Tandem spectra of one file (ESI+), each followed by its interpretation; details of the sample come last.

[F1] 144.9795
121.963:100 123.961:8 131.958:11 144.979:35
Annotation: Likely inorganic or metal-containing ion. A better scan would help confirm this. Estimated probability 0.73. It comes off at 452 s.

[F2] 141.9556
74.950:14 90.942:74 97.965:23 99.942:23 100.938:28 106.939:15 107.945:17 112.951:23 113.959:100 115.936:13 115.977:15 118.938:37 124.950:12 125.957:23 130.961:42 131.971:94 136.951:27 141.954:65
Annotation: Likely inorganic or metal-containing ion. Estimated probability 0.80. It comes off at 455 s.

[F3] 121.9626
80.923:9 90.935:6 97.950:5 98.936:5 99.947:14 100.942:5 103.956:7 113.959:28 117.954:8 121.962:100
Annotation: Likely inorganic or metal-containing ion. Estimated probability 0.80. It comes off at 452 s.

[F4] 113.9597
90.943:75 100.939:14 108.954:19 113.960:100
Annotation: Likely inorganic or metal-containing ion. Estimated probability 0.80. It comes off at 454 s.

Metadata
Organism: Homo sapiens
MS platform: maXis
Material: skin
Clinical group: healthy
Data set: DrugMetabolism
Repository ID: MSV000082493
